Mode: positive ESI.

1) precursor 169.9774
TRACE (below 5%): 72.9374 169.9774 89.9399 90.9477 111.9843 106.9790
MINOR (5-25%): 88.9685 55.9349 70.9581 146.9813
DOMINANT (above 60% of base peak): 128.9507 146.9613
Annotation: Reads as inorganic or metal-containing ion. It comes off at 255 s.

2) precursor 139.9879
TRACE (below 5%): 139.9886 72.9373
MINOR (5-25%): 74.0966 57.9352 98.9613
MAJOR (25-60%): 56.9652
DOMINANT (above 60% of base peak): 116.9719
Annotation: Reads as inorganic or metal-containing ion. It comes off at 257 s.

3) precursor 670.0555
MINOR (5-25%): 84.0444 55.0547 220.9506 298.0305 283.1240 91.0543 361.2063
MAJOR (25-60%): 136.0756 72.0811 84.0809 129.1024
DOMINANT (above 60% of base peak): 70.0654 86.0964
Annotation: No confident formula. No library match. It comes off at 262 s.

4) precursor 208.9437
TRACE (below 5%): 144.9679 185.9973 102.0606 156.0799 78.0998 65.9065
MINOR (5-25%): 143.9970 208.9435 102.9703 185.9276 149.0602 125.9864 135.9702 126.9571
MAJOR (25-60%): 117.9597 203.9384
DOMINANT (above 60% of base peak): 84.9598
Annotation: Reads as inorganic or metal-containing ion. It comes off at 263 s.

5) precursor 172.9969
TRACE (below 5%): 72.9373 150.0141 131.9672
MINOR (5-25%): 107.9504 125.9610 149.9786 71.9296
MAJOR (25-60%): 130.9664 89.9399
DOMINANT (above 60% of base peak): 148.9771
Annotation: Reads as inorganic or metal-containing ion. It comes off at 265 s.

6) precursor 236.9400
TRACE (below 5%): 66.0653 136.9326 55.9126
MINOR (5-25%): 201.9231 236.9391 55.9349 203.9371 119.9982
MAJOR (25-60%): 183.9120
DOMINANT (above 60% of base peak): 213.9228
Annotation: Reads as inorganic or metal-containing ion. It comes off at 266 s.

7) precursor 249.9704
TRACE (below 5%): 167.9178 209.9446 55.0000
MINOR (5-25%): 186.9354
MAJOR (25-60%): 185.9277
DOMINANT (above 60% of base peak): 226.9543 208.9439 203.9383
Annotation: Reads as inorganic or metal-containing ion. It comes off at 266 s.

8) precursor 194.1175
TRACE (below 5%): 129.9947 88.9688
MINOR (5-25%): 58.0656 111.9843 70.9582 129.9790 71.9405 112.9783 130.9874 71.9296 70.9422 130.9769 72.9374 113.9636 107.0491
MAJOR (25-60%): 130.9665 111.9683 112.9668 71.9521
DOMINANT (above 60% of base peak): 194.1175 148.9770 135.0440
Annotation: Ion formula C11H16NO2+; adduct and structure open. Much of the strong signal is not assigned to this ion. It comes off at 268 s.

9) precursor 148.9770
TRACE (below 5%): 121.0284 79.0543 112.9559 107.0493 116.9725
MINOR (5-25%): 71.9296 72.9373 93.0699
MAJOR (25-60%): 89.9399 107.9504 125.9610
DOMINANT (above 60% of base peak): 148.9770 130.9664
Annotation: Reads as inorganic or metal-containing ion. It comes off at 270 s.

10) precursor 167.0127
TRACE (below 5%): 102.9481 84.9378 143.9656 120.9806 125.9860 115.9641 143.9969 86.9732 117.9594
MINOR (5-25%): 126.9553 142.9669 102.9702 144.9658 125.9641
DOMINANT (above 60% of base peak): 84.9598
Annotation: Reads as inorganic or metal-containing ion. It comes off at 272 s.

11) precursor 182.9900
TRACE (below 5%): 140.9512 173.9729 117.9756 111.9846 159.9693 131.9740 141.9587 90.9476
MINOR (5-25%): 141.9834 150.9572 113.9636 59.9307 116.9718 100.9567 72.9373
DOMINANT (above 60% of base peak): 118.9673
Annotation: Reads as inorganic or metal-containing ion. It comes off at 276 s.

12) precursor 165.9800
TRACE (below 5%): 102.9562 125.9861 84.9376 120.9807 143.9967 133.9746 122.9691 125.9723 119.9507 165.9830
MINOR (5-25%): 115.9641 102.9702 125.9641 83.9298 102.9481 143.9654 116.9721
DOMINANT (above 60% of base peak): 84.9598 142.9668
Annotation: Reads as inorganic or metal-containing ion. It comes off at 277 s.

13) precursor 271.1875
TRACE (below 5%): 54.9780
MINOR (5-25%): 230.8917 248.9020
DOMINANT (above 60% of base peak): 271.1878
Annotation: Reads as inorganic or metal-containing ion. This scan alone may not settle the call. It comes off at 278 s.

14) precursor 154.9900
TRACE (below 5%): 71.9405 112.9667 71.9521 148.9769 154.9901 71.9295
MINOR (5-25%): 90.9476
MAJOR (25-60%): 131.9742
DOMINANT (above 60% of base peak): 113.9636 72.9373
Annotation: Reads as inorganic or metal-containing ion. It comes off at 281 s.

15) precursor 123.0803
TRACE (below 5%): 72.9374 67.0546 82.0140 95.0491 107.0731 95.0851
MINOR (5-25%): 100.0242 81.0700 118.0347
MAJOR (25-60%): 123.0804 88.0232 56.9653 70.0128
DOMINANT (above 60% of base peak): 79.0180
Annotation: Ion C8H11O+, likely [M+H]+ of C8H10O; structure open. It comes off at 281 s.

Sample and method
Organism: Mus musculus
Instrument: Q Exactive
Sex: female
Method: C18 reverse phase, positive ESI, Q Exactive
Extract: methanol-water (1:1)
Project: ABX 3D Mouse Plates 17-21
